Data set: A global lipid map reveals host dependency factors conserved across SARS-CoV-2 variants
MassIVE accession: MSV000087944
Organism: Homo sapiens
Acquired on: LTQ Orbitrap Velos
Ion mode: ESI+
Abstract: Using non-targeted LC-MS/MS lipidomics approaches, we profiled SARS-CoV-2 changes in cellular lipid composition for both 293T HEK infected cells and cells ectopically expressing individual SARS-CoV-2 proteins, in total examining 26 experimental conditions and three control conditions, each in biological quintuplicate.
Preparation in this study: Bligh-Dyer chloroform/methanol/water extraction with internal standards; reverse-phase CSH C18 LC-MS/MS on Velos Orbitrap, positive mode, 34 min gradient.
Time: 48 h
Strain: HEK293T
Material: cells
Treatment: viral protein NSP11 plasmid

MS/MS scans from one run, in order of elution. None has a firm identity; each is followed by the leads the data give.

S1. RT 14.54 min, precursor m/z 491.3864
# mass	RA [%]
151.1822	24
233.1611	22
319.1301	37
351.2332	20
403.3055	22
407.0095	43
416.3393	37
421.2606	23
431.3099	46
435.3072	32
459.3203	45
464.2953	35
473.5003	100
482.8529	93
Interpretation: Ion formula C29H51N2O4+; adduct and structure open. A better scan would help confirm this. Much of the strong signal is not assigned to this ion.

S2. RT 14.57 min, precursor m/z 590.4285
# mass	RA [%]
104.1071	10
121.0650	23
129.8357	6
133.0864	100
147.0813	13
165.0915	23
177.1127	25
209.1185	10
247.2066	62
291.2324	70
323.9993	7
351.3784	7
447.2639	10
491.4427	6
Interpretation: [M+NH4]+ of C31H56O9; a weak lead is CCCCCCCCCc1ccc(OCCOCCOCCOCCOCCOCCOCCOCCO)cc1 or something close to it.
Assigned peaks: m/z 121.0650 C8H9O+; m/z 147.0813 C10H11O+; m/z 165.0915 C10H13O2+; m/z 209.1185 C12H17O3+; m/z 247.2066 C17H27O+; m/z 291.2324 C19H31O2+
Structure candidates for C31H56O9 [M+NH4]+, most likely first: CCCCCCCCCc1ccc(OCCOCCOCCOCCOCCOCCOCCOCCO)cc1: 0.34; CCC(C)CCC(CC)c1ccc(OCCOCCOCCOCCOCCOCCOCCOCCO)cc1: 0.04; CCCCCCC(C)(C)c1ccc(OCCOCCOCCOCCOCCOCCOCCOCCO)cc1: 0.04; CCCCC(CCCC)c1ccc(OCCOCCOCCOCCOCCOCCOCCOCCO)cc1: 0.03; other: 0.55

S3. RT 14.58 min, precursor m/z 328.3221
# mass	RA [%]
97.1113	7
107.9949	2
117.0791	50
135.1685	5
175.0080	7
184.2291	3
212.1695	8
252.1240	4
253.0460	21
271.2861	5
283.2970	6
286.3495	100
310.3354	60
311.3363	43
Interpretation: Ion formula C20H42NO2+; adduct and structure open. Much of the strong signal is not assigned to this ion.

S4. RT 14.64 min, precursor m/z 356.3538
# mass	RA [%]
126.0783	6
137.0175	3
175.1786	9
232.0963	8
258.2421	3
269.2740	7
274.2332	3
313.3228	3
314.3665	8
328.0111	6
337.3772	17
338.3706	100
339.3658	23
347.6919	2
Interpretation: Best ion formula, uncertain: C22H46NO2+. Much of the strong signal is not assigned to this ion.

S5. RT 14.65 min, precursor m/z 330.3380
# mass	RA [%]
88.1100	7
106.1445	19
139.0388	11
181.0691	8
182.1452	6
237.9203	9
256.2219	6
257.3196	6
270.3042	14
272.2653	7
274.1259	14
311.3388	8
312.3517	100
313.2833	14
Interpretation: Best ion formula, uncertain: C20H44NO2+. Much of the strong signal is not assigned to this ion.

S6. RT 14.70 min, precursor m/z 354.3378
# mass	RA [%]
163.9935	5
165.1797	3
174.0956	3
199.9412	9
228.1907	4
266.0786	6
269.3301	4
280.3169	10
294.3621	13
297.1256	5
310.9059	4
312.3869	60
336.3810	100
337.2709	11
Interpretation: Best ion formula, uncertain: C22H44NO2+. Much of the strong signal is not assigned to this ion.

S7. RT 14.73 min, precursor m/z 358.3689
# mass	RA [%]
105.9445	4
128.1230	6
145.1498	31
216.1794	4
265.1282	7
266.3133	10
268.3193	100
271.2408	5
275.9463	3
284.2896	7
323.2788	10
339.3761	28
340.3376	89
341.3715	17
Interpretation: Best ion formula, uncertain: C22H48NO2+.

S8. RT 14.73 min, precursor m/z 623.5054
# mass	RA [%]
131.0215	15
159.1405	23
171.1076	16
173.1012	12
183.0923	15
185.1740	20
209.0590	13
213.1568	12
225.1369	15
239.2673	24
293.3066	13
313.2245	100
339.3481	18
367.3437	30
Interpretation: Ion formula C41H67O4+; adduct and structure open. A better scan would help confirm this. Much of the strong signal is not assigned to this ion.

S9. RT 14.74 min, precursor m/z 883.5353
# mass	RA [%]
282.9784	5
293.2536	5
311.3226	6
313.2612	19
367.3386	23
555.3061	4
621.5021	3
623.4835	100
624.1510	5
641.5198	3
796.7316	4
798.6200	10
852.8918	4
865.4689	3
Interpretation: Probably PI 38:6, C47H79O13P, as [M+H]+. A better scan would help confirm this.

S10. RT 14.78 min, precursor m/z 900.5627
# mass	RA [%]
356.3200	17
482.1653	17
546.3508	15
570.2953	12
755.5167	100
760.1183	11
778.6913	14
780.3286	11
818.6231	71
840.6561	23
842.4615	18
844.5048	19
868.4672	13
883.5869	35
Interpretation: Best ion formula, uncertain: C47H83NO13P+. A better scan would help confirm this. Much of the strong signal is not assigned to this ion.

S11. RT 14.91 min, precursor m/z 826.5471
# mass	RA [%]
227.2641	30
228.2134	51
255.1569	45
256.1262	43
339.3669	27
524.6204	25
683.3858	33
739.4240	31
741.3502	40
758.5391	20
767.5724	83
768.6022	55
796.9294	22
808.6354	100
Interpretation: Best ion formula, uncertain: C41H81NO13P+. Another ion of the same compound would help confirm this.

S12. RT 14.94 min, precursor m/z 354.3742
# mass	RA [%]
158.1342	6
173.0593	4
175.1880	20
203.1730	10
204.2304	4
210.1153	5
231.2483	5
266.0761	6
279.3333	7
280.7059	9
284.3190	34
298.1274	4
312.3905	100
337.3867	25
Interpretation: Best ion formula, uncertain: C23H48NO+. A better scan would help confirm this. Much of the strong signal is not assigned to this ion.

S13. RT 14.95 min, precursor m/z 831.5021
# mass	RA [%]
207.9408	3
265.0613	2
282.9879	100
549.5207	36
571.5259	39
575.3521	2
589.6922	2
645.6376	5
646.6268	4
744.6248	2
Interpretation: Best ion formula, uncertain: C41H77NaO13P+. A better scan would help confirm this.

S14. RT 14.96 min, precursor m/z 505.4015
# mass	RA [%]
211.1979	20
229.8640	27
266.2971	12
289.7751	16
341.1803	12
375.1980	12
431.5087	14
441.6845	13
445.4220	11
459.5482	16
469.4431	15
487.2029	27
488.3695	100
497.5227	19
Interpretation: Best ion formula, uncertain: C30H53N2O4+. Much of the strong signal is not assigned to this ion.

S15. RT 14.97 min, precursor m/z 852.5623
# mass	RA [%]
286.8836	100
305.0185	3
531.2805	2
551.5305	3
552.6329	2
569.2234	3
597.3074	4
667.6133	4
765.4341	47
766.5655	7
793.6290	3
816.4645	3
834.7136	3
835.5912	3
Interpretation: Best ion formula, uncertain: C43H83NO13P+. Another ion of the same compound would help confirm this. Much of the strong signal is not assigned to this ion.

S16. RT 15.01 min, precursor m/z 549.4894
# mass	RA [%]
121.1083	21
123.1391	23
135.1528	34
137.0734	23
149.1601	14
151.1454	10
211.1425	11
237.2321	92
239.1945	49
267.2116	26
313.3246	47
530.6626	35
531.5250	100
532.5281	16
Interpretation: Ion formula C35H65O4+; adduct and structure open. A better scan would help confirm this. Much of the strong signal is not assigned to this ion.

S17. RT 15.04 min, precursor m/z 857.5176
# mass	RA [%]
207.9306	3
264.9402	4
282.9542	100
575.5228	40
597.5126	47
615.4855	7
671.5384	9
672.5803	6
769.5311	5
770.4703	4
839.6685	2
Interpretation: Best ion formula, uncertain: C43H79NaO13P+. A better scan would help confirm this.

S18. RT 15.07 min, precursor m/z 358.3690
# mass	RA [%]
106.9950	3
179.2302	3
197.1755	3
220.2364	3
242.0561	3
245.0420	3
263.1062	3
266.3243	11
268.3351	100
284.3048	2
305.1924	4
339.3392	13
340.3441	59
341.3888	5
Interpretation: Best ion formula, uncertain: C22H48NO2+.

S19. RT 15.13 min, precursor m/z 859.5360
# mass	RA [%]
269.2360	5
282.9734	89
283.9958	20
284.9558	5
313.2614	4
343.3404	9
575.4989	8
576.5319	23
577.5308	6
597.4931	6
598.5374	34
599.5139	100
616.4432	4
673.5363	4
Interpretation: Best ion formula, uncertain: C50H76NaO10+. A better scan would help confirm this.

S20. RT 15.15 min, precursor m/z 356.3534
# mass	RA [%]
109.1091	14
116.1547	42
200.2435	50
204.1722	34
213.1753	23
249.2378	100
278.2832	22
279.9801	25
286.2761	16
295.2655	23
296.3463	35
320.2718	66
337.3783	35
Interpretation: Ion formula C22H46NO2+; adduct and structure open. Much of the strong signal is not assigned to this ion.

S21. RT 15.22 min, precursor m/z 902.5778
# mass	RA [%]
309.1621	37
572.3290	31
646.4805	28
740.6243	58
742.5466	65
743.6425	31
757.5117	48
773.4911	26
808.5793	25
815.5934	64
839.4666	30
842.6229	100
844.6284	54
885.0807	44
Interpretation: Best ion formula, uncertain: C47H85NO13P+.

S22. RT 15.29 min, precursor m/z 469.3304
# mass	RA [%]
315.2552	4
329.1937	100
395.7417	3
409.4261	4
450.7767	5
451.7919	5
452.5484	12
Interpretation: Best ion formula, uncertain: C28H46NaO4+. A better scan would help confirm this. Much of the strong signal is not assigned to this ion.

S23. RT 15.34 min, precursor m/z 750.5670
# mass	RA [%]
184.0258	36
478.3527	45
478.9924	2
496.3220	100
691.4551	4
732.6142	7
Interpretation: Best ion formula, uncertain: C40H81NO9P+. A better scan would help confirm this. Much of the strong signal is not assigned to this ion.

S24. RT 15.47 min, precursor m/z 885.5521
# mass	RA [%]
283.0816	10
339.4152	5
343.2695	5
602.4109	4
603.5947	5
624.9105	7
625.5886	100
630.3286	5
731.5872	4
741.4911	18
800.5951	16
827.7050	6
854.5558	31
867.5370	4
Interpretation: Best ion formula, uncertain: C47H82O13P+. A better scan would help confirm this.

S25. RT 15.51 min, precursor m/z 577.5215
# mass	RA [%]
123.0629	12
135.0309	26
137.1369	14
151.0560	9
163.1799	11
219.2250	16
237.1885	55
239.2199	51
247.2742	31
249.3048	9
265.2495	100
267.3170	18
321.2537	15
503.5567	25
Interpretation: Best ion formula, uncertain: C37H69O4+. A better scan would help confirm this. Much of the strong signal is not assigned to this ion.

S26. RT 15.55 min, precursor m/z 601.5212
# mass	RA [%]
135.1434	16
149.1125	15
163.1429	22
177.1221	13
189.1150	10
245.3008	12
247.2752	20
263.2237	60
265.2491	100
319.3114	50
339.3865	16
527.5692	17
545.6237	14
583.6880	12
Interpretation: Best ion formula, uncertain: C39H69O4+. A better scan would help confirm this. Much of the strong signal is not assigned to this ion.

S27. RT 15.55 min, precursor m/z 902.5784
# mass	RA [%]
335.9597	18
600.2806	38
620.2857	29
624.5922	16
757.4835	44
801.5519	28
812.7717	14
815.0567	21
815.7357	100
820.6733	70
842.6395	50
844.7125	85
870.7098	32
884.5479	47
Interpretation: Best ion formula, uncertain: C47H85NO13P+. Much of the strong signal is not assigned to this ion.

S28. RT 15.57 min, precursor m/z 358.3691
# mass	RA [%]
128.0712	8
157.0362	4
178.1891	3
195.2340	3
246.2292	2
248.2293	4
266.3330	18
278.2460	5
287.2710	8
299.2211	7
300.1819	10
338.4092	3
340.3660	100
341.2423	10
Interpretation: Best ion formula, uncertain: C22H48NO2+. Much of the strong signal is not assigned to this ion.

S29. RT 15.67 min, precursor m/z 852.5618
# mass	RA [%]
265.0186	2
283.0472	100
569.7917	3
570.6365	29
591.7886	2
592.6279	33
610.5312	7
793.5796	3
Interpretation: Best ion formula, uncertain: C43H83NO13P+. A better scan would help confirm this.
